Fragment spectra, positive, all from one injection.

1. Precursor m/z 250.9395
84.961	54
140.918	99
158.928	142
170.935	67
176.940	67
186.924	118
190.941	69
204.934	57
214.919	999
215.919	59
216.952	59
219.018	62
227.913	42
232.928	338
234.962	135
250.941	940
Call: Losses from the precursor: H2O to 232.928, 2 H2O to 214.919, CH2O2 + H2O to 186.924. Observed at 0.2 min.

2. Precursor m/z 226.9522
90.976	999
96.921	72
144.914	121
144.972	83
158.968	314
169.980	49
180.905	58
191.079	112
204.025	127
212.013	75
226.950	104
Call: Likely salt cluster ion: C3H3O6Na4+. A better scan would help confirm this. Observed at 0.2 min.

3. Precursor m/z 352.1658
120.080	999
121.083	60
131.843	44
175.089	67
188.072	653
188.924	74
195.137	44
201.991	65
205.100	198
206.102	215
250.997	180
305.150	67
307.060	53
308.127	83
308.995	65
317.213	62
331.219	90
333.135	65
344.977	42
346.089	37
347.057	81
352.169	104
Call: Tentatively H-phe-trp-oh, NC(Cc1ccccc1)C(=O)NC(Cc1c[nH]c2ccccc12)C(=O)O or a related isomer (C20H21N3O3, [M+H]+). A better scan would help confirm this. Observed at 2.7 min.
Chance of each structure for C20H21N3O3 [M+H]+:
  0.40 H-phe-trp-oh, NC(Cc1ccccc1)C(=O)NC(Cc1c[nH]c2ccccc12)C(=O)O
  0.60 not listed
Assigned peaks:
  352.169 = C20H22N3O3+ precursor
  308.127 = C19H18NO3+
  205.100 = C16H13+
  188.072 = C11H10NO2+
  120.080 = C8H10N+

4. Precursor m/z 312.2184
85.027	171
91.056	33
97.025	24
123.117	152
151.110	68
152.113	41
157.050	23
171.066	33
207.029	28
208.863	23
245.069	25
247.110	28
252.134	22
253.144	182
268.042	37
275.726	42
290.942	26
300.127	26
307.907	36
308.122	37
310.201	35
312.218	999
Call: Tentative composition C17H30NO4+. Observed at 3.0 min.
Assigned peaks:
  312.218 = C17H30NO4+ precursor
  253.144 = C14H21O4+
  171.066 = C8H11O4+
  157.050 = C7H9O4+
  151.110 = C10H15O+
  123.117 = C9H15+
  91.056 = C7H7+
  85.027 = C4H5O2+

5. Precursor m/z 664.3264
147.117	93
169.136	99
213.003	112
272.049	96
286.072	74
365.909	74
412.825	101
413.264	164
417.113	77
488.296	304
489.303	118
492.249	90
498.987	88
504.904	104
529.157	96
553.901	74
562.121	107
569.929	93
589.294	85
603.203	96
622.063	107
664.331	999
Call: Tentative composition C32H51NNaO12+. Another ion of the same compound would help confirm this. Observed at 3.2 min.

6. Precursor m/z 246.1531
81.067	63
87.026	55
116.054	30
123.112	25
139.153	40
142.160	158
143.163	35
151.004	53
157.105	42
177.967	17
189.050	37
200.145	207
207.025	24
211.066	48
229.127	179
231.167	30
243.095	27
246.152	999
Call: Tentative composition C12H24NO2S+. A better scan would help confirm this. Observed at 3.4 min.
Chance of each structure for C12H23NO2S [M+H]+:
  0.09 2-heptyl-2-methyl-1,3-thiazolidine-4-carboxylic acid, CCCCCCCC1(C)NC(C(=O)O)CS1
  0.05 CC(CC1NC(C(=O)O)CS1)CC(C)(C)C
  0.04 2-octyl-1,3-thiazolidine-4-carboxylic acid, CCCCCCCCC1NC(C(=O)O)CS1
  0.82 not listed
Assigned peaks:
  246.152 = C12H24NO2S+ precursor
  229.127 = C12H21O2S+
  200.145 = C11H22NS+
  157.105 = C9H17S+
  142.160 = C9H20N+
  116.054 = C5H10NS+
  87.026 = C4H7S+

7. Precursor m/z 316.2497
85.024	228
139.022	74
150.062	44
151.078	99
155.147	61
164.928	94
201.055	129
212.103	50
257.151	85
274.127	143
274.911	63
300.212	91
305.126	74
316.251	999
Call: Ion formula C17H34NO4+; adduct and structure open. A better scan would help confirm this. Observed at 3.5 min.

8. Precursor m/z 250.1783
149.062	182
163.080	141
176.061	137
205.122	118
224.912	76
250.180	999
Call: Tentative composition C15H24NO2+. A better scan would help confirm this. Observed at 3.6 min.

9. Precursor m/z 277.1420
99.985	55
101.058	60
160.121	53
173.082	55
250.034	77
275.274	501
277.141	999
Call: Ion formula C14H22NaO4+; adduct and structure open. Another ion of the same compound would help confirm this. Observed at 3.6 min.

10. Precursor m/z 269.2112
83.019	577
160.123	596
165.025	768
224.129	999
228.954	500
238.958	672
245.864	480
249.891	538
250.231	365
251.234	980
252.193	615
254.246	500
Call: Tentative composition C16H29O3+. A better scan would help confirm this. Some main peaks are unassigned, so the spectrum may be mixed. Observed at 4.3 min.

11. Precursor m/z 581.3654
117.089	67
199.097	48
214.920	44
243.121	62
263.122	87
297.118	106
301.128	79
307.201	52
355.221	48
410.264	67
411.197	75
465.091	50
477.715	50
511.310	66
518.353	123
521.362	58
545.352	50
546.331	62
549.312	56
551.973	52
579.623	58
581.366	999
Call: Losses from the precursor: H2O + NH3 to 546.331. Observed at 4.5 min.

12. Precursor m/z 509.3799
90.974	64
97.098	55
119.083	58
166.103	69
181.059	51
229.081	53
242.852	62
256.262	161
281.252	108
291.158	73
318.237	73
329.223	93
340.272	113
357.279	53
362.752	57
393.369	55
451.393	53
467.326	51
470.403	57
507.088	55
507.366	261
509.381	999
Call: Tentative composition C30H53O6+. A better scan would help confirm this. Observed at 5.3 min.

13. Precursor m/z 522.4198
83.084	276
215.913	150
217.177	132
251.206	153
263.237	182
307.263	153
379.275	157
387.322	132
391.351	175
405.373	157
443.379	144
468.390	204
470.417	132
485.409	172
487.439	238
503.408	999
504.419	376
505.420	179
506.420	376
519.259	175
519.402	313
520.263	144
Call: Losses from the precursor: 3 H2O to 468.390. By mass alone: 83.084 C6H11+. Observed at 5.6 min.

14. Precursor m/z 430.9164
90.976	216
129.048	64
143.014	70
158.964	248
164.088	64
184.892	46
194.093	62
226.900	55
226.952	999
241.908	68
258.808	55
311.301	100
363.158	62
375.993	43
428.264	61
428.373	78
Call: Reads as inorganic or metal-containing ion. Observed at 7.5 min.

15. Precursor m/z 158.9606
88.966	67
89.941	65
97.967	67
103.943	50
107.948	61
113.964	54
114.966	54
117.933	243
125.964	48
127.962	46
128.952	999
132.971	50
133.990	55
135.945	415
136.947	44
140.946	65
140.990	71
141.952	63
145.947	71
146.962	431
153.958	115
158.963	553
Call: Reads as inorganic or metal-containing ion. A better scan would help confirm this. Observed at 7.6 min.

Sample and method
Organism or sample type: Homo sapiens
MS platform: maXis
Preparation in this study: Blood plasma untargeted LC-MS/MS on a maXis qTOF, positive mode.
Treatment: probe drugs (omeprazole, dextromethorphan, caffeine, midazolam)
Material: blood plasma
Clinical group: after antibiotics
Method: LC-MS/MS positive mode maXis
Time: 300 min after dosing
Dataset: INN - Drug Metabolism Blood
